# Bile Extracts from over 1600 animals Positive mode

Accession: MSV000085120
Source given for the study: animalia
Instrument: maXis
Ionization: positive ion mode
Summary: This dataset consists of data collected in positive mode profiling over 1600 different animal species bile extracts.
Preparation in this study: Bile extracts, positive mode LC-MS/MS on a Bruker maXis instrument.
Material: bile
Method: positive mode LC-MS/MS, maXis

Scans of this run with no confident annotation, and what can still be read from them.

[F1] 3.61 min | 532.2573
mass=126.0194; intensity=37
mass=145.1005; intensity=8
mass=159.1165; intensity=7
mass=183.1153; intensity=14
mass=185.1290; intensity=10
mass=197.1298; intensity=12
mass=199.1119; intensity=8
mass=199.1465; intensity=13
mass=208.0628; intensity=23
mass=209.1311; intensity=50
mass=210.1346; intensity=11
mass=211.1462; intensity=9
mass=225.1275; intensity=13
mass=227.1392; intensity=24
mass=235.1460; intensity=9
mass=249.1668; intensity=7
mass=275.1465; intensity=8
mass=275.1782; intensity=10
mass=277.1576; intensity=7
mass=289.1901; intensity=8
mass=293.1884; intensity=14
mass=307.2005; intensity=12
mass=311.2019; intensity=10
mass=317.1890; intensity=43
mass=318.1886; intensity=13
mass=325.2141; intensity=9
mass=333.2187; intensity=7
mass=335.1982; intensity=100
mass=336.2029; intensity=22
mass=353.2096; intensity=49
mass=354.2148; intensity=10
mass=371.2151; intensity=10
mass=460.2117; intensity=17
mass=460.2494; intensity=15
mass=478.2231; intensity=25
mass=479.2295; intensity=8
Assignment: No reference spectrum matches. No confident formula. Losses from the precursor: 3 H2O to 478.2231. Fragments with one fitting formula: 159.1165 C12H15+, 145.1005 C11H13+.

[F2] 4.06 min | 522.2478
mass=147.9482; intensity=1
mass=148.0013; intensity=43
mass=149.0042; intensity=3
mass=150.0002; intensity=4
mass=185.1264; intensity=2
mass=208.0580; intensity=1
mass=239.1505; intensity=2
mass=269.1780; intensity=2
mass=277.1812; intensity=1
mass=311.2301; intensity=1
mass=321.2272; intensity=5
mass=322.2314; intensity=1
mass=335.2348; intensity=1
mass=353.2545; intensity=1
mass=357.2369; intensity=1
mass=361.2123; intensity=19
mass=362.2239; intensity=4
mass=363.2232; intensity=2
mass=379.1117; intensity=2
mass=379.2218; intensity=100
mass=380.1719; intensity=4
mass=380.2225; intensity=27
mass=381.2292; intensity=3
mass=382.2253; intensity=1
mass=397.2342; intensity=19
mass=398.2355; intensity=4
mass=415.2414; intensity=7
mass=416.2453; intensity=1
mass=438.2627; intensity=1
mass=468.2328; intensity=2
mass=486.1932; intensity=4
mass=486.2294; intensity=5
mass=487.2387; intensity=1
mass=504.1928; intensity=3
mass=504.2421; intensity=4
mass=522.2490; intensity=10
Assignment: Tentative composition C25H41NNaO7S+. (p = 0.82)

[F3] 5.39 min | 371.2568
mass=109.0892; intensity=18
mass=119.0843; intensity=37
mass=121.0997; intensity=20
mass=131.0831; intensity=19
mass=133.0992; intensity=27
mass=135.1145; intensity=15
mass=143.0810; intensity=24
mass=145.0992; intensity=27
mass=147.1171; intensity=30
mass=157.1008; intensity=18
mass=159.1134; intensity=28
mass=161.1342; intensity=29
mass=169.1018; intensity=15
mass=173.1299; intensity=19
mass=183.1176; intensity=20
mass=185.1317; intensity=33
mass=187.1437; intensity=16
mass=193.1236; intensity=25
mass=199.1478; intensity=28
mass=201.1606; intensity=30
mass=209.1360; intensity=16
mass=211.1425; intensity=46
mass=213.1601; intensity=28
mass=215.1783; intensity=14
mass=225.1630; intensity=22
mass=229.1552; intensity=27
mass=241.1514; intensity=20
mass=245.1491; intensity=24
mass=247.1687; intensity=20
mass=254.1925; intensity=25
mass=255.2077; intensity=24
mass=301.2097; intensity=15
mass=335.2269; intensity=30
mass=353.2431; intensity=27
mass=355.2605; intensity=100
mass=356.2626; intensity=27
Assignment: The ion is C24H35O3+.

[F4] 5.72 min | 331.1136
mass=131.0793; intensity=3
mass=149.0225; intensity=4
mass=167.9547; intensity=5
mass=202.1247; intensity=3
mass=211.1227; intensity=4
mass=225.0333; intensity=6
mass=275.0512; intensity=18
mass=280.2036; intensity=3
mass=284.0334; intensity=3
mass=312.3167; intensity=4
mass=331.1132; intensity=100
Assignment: Tentative composition C16H20NaO6+. (p = 0.50).
Fragment ions: 331.1132 C16H20NaO6+ (precursor) | 275.0512 C12H12NaO6+ loss of C4H8 | 225.0333 C8H10NaO6+ loss of C8H10 | 149.0225 C8H5O3+ loss of C8H15NaO3
